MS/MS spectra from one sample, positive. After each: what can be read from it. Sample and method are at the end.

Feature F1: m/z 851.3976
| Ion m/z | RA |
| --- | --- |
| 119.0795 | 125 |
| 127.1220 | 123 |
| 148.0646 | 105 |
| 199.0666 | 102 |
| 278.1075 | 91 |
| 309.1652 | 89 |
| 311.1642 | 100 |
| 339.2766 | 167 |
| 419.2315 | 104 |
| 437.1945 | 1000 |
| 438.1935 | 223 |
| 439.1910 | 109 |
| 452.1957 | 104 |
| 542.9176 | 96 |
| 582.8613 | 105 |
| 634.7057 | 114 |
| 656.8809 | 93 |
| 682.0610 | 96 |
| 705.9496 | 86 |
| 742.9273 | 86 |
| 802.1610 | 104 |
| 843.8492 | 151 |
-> Fragments with one fitting formula: 127.1220 C7H15N2+. No formula scored well. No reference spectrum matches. Elutes at 5.2 min.

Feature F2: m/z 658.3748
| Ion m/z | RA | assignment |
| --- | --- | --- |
| 84.0794 | 62 |  |
| 164.9251 | 76 |  |
| 197.1306 | 60 |  |
| 242.1541 | 314 | C16H20NO+ |
| 243.1563 | 100 |  |
| 244.1678 | 1000 |  |
| 244.2665 | 109 |  |
| 245.1741 | 258 |  |
| 246.1826 | 90 |  |
| 246.8943 | 62 |  |
| 288.2899 | 65 |  |
| 305.2284 | 77 |  |
| 363.2924 | 73 |  |
| 390.2195 | 67 |  |
| 436.4959 | 94 |  |
| 437.1956 | 230 | C27H25N4O2+ |
| 438.1946 | 100 |  |
| 440.2166 | 63 |  |
| 496.9018 | 61 |  |
| 507.2395 | 62 | C31H31N4O3+ (loss of C10H17N) |
| 558.9488 | 70 |  |
| 655.3383 | 69 |  |
-> Tentative composition C41H48N5O3+. Elutes at 5.4 min.
Structure candidates for C41H47N5O3 [M+H]+, most likely first: 0.10 CC(C)(C)Cc1cnc2c(c1)C(NCC(O)C(Cc1ccccc1)NC(=O)c1ccc3ncn(Cc4ccccc4)c3c1)CC1(CCC1)O2; 0.90 something else

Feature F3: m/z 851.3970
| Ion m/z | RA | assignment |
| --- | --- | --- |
| 119.0828 | 59 |  |
| 166.9183 | 57 |  |
| 209.1103 | 56 |  |
| 245.1172 | 65 | C15H17O3+ |
| 265.1548 | 54 | C17H22NaO+ |
| 323.2577 | 54 | C20H35O3+ |
| 337.1018 | 66 |  |
| 339.2109 | 55 | C26H27+ |
| 414.1462 | 65 |  |
| 415.1959 | 105 |  |
| 416.2166 | 71 |  |
| 437.1929 | 1000 |  |
| 438.1945 | 293 |  |
| 439.2050 | 89 |  |
| 494.0392 | 62 |  |
| 590.9472 | 59 |  |
| 597.9698 | 55 |  |
| 604.4669 | 61 |  |
| 606.9129 | 67 |  |
| 652.6494 | 56 |  |
| 680.0850 | 61 |  |
| 725.8947 | 68 |  |
-> Tentative composition C48H60NaO12+. This scan alone may not settle the call. Elutes at 5.4 min.

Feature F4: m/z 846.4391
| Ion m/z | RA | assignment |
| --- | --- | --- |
| 119.0835 | 390 |  |
| 135.0779 | 122 |  |
| 187.1405 | 88 |  |
| 192.0150 | 106 |  |
| 403.2414 | 85 | C31H31+ |
| 415.2139 | 647 | C27H29NO3+• |
| 415.3053 | 90 | C23H43O6+ |
| 416.2192 | 155 |  |
| 417.9101 | 100 |  |
| 431.2831 | 82 |  |
| 433.2379 | 105 | C28H33O4+ |
| 433.2804 | 100 | C22H41O8+ |
| 435.2635 | 86 |  |
| 435.9813 | 89 |  |
| 437.1317 | 93 |  |
| 437.1934 | 1000 | C26H29O6+ |
| 438.1951 | 382 |  |
| 479.9019 | 85 |  |
| 487.0743 | 93 |  |
| 593.1577 | 89 |  |
| 621.6236 | 102 |  |
| 645.0898 | 95 |  |
-> Tentatively Dimethyldibenzylidene sorbitol, Cc1ccc(C2OC3COC(c4ccc(C)c(C)c4)OC3C(C(O)CO)O2)cc1C or a related isomer (C24H30O6, [2M+NH4]+). This ion alone may not settle the call. Elutes at 5.5 min.

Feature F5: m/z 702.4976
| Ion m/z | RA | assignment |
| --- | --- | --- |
| 86.0965 | 122 | C5H12N+ |
| 112.0729 | 99 |  |
| 119.0839 | 105 |  |
| 120.0795 | 95 |  |
| 155.0089 | 108 |  |
| 184.0722 | 96 |  |
| 272.1039 | 92 |  |
| 274.0946 | 93 |  |
| 281.1492 | 93 |  |
| 288.2462 | 98 |  |
| 288.2893 | 1000 | C17H38NO2+ |
| 288.9452 | 98 |  |
| 289.2935 | 196 |  |
| 290.2950 | 170 |  |
| 386.2208 | 92 |  |
| 428.9909 | 84 |  |
| 432.2207 | 87 |  |
| 437.1957 | 306 |  |
| 551.1797 | 87 |  |
| 556.9489 | 93 |  |
| 570.1947 | 105 |  |
| 573.1367 | 84 |  |
-> Tentative composition C41H68NO8+. This scan alone may not settle the call. Elutes at 5.6 min.

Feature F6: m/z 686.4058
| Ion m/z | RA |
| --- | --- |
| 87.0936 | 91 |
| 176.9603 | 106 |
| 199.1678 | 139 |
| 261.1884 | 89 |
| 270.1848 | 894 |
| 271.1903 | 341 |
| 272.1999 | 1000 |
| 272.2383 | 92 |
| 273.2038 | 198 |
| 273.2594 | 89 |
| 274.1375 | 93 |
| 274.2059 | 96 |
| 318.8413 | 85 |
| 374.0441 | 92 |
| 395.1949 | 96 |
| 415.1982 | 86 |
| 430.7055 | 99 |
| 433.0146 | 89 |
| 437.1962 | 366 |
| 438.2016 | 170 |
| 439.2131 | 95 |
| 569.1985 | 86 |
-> No formula scored well. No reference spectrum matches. Elutes at 6.0 min.

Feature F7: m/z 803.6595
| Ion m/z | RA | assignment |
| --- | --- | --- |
| 86.0964 | 67 | C5H12N+ |
| 104.1029 | 55 |  |
| 184.0718 | 1000 |  |
| 185.0752 | 118 |  |
| 186.0750 | 72 |  |
| 264.2666 | 101 | C18H34N+ |
| 266.2758 | 71 |  |
| 295.8484 | 57 |  |
| 321.2463 | 101 |  |
| 342.3519 | 55 |  |
| 373.0334 | 55 |  |
| 460.2116 | 59 |  |
| 487.1223 | 59 |  |
| 491.2594 | 59 |  |
| 532.2942 | 62 |  |
| 541.3256 | 68 |  |
| 602.5815 | 65 |  |
| 603.3625 | 60 |  |
| 639.8594 | 57 |  |
| 661.6233 | 64 |  |
| 782.6609 | 90 |  |
| 803.6504 | 73 |  |
-> Tentative composition C45H92N2O7P+. Elutes at 7.0 min.

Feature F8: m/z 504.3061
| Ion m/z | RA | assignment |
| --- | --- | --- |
| 97.0996 | 129 |  |
| 103.0772 | 174 |  |
| 119.0839 | 137 |  |
| 120.9414 | 129 |  |
| 120.9643 | 252 |  |
| 121.0643 | 133 | C8H9O+ |
| 134.0959 | 133 | C9H12N+ |
| 157.0450 | 129 |  |
| 163.1465 | 135 |  |
| 195.0021 | 254 | C3H9NaO6P+ |
| 243.2318 | 178 | C15H31O2+ |
| 260.8607 | 131 |  |
| 328.6552 | 145 |  |
| 341.3040 | 523 | C21H41O3+ (loss of C2H7NNaO4P) |
| 343.3085 | 156 |  |
| 367.2436 | 129 |  |
| 443.2525 | 191 | C21H41NaO6P+ (loss of C2H7NO) |
| 461.2638 | 1000 | C21H43NaO7P+ (loss of C2H5N) |
| 462.2647 | 250 |  |
| 462.3593 | 178 |  |
| 463.2593 | 143 |  |
| 504.3001 | 209 | C23H48NNaO7P+ precursor |
-> Probably LPE 18:0, C23H48NO7P, as [M+Na]+. Elutes at 7.3 min.

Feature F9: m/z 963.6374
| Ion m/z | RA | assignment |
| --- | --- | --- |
| 187.1459 | 71 |  |
| 204.0960 | 63 |  |
| 257.1689 | 55 |  |
| 310.3094 | 55 | C20H40NO+ |
| 341.3065 | 669 |  |
| 341.8409 | 77 |  |
| 342.3101 | 129 |  |
| 343.3328 | 74 | C20H43N2O2+ |
| 396.9750 | 59 |  |
| 421.2810 | 74 |  |
| 433.1634 | 61 |  |
| 441.2057 | 57 |  |
| 464.3091 | 176 |  |
| 482.3227 | 1000 |  |
| 483.3293 | 209 |  |
| 483.4136 | 57 |  |
| 505.3209 | 54 |  |
| 560.4986 | 53 |  |
| 565.2642 | 54 |  |
| 620.6029 | 56 |  |
| 623.3181 | 76 |  |
| 860.2236 | 55 |  |
-> Composition C46H97N2O14P2+; not identified further. This scan alone may not settle the call. Elutes at 7.3 min.

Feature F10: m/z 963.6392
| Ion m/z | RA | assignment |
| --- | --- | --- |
| 86.0946 | 80 |  |
| 198.0500 | 93 |  |
| 292.1063 | 77 | C8H24NO6P2+ |
| 341.3033 | 298 | C21H41O3+ |
| 341.3670 | 88 |  |
| 342.3075 | 103 |  |
| 349.1901 | 85 |  |
| 367.1483 | 77 |  |
| 434.1486 | 92 |  |
| 464.3069 | 196 |  |
| 465.3273 | 79 |  |
| 482.3231 | 1000 |  |
| 482.3810 | 119 | C28H52NO5+ |
| 483.3308 | 299 |  |
| 484.3231 | 133 |  |
| 484.3581 | 85 | C34H46NO+ |
| 504.3112 | 77 |  |
| 546.3636 | 78 | C28H52NO9+ |
| 560.4893 | 82 | C32H66NO6+ |
| 629.5635 | 79 |  |
| 671.5945 | 101 |  |
| 824.5652 | 75 |  |
-> Composition C46H97N2O14P2+; not identified further. This scan alone may not settle the call. Elutes at 7.3 min.

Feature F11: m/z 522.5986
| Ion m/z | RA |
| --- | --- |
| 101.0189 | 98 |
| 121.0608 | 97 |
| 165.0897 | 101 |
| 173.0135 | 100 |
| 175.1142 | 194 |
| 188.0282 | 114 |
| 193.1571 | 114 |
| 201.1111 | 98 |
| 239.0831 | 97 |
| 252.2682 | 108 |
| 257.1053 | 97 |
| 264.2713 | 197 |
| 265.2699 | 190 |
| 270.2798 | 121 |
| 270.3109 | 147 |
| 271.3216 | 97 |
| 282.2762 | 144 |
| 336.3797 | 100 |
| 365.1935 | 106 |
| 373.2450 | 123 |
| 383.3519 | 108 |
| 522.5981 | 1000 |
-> Tentative composition C36H76N+. This scan alone may not settle the call. Much of the strong signal is not assigned to this ion. Elutes at 8.3 min.

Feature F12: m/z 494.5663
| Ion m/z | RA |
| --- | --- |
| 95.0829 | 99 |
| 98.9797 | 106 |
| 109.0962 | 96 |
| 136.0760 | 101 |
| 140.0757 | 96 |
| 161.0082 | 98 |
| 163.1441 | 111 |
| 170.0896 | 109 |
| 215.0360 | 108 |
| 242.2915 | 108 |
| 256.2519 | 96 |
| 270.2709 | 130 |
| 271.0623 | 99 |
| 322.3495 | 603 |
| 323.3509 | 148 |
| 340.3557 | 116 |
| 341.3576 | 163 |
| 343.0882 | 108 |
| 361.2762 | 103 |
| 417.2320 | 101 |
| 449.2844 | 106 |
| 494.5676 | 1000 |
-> Tentative composition C34H72N+. Much of the strong signal is not assigned to this ion. Elutes at 8.3 min.

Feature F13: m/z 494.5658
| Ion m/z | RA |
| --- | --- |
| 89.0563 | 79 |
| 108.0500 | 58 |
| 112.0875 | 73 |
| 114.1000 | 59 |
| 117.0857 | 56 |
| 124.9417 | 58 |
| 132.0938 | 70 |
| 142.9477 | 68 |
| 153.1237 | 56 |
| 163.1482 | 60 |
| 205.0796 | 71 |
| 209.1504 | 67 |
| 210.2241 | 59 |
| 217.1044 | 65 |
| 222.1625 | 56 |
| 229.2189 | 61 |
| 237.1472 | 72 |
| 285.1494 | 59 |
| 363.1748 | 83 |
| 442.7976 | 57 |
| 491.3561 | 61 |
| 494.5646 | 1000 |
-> Tentative composition C34H72N+. Elutes at 8.6 min.

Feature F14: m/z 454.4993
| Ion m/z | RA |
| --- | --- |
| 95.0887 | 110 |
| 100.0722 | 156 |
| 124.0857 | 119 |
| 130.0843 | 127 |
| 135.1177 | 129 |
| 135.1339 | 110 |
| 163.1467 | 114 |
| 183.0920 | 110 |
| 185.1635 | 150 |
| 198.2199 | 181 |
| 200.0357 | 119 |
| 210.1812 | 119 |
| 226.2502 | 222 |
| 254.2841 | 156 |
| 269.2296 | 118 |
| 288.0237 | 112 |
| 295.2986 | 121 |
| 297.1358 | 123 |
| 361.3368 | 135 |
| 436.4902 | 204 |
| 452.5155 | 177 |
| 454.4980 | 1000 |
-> Tentative composition C30H64NO+. Much of the strong signal is not assigned to this ion. Elutes at 9.2 min.

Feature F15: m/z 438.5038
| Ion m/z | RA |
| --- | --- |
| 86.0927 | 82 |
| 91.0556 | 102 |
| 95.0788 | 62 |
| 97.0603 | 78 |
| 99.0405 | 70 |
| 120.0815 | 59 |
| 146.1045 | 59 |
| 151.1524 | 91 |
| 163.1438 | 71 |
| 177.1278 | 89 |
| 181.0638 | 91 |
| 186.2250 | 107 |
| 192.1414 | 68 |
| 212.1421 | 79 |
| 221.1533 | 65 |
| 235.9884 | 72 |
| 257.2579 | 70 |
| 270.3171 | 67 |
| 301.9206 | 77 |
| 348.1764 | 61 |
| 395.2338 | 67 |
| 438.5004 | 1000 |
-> Tentative composition C30H64N+. This scan alone may not settle the call. Elutes at 9.3 min.

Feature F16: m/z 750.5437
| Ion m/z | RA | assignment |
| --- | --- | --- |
| 93.0719 | 46 |  |
| 146.9855 | 53 |  |
| 164.0136 | 42 |  |
| 184.0721 | 1000 |  |
| 185.0770 | 109 |  |
| 204.0847 | 50 |  |
| 269.2229 | 52 |  |
| 308.2959 | 56 | C20H38NO+ |
| 330.2801 | 71 | C22H36NO+ |
| 361.2742 | 295 | C23H37O3+ |
| 362.2734 | 102 |  |
| 364.2625 | 55 |  |
| 387.2898 | 95 | C25H39O3+ |
| 388.2927 | 53 |  |
| 389.3036 | 44 | C25H41O3+ |
| 390.2798 | 52 | C27H36NO+ |
| 570.5369 | 44 |  |
| 605.5389 | 115 |  |
| 606.5551 | 49 |  |
| 607.5573 | 89 |  |
| 611.5488 | 48 |  |
| 748.6207 | 144 |  |
-> C43H77NO7P+; most likely C43H76NO7P as [M+H]+. No structure assigned. Likely class: Glycerophospholipids. Elutes at 9.6 min.

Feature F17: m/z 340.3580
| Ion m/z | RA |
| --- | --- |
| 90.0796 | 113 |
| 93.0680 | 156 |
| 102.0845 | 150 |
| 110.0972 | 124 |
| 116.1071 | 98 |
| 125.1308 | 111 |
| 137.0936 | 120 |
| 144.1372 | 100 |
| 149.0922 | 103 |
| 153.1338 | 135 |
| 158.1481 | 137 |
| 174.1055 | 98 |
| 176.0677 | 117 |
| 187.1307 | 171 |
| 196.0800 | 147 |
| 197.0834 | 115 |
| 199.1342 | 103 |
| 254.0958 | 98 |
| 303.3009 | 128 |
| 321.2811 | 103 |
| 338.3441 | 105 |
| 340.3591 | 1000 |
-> Tentative composition C22H46NO+. This scan alone may not settle the call. Much of the strong signal is not assigned to this ion. Elutes at 10.8 min.

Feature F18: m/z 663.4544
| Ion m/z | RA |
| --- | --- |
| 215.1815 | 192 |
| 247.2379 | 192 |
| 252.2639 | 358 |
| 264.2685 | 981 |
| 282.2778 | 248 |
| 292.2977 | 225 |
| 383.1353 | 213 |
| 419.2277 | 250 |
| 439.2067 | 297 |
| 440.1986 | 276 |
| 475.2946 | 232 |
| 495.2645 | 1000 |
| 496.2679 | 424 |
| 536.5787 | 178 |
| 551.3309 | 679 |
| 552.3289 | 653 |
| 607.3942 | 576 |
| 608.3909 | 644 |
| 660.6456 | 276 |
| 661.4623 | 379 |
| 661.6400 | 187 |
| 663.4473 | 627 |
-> Precursor loses C4H8 to 607.3942. No formula scored well. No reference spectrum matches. Elutes at 10.8 min.

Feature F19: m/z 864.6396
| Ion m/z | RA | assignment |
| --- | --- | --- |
| 87.0415 | 148 |  |
| 124.0810 | 146 |  |
| 162.0918 | 202 | C10H12NO+ |
| 184.0760 | 209 |  |
| 184.1097 | 140 |  |
| 197.0941 | 135 |  |
| 199.1703 | 146 | C12H23O2+ |
| 201.0978 | 151 |  |
| 204.1173 | 239 |  |
| 204.1369 | 157 | C13H18NO+ |
| 205.1069 | 172 | C9H17O5+ |
| 205.1307 | 166 |  |
| 207.1223 | 376 | C9H19O5+ |
| 266.2852 | 140 | C18H36N+ |
| 302.3148 | 215 |  |
| 520.5123 | 146 |  |
| 522.5266 | 163 | C34H68NO2+ |
| 523.5278 | 217 |  |
| 540.5345 | 1000 | C34H70NO3+ |
| 541.5363 | 264 |  |
| 542.5443 | 159 | C38H70O+• |
| 605.5612 | 170 | C43H73O+ |
-> Tentative composition C46H90NO13+. Likely class: Sphingolipids. Elutes at 11.1 min.

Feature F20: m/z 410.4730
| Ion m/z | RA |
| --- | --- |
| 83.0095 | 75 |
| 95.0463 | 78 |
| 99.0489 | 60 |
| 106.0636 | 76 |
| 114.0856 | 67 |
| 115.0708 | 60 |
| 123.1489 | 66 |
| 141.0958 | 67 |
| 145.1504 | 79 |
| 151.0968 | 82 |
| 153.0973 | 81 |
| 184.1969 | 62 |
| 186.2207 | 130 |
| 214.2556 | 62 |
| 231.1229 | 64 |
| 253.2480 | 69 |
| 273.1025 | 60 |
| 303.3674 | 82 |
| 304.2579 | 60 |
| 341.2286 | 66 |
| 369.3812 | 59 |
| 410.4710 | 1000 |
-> Tentative composition C28H60N+. Elutes at 12.0 min.

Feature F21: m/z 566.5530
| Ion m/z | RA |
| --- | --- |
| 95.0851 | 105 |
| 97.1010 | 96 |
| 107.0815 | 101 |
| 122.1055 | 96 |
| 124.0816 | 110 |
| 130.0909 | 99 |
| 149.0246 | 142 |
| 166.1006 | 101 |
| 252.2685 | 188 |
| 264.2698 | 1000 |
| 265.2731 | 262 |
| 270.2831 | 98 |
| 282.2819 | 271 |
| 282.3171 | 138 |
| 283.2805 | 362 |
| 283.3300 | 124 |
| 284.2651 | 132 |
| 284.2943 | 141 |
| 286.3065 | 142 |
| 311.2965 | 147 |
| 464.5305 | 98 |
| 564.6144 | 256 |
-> Probably Cer 36:1;O2, C36H71NO3, as [M+H]+. Elutes at 12.0 min.

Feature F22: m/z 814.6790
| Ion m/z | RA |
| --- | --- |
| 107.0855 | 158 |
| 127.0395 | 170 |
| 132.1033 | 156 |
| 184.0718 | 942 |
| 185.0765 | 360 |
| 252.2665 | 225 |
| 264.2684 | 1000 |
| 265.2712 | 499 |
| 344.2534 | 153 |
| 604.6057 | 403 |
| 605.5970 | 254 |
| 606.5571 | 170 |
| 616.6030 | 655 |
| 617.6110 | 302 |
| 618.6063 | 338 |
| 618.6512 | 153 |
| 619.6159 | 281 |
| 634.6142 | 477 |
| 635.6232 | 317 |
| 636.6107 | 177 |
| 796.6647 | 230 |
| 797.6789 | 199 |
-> Precursor loses H2O to 796.6647, C6H12O6 to 634.6142. Fragments with one fitting formula: 127.0395 C6H7O3+, 107.0855 C8H11+. No formula scored well. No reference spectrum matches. Elutes at 12.3 min.

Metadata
Source given for the study: Pseudomonas aeruginosa group
MS platform: maXis
Setting: pH 8.5
Material: sputum culture in artificial CF medium
Health: cystic fibrosis
Study: WinCF pH Experiments
Keywords: cystic fibrosis
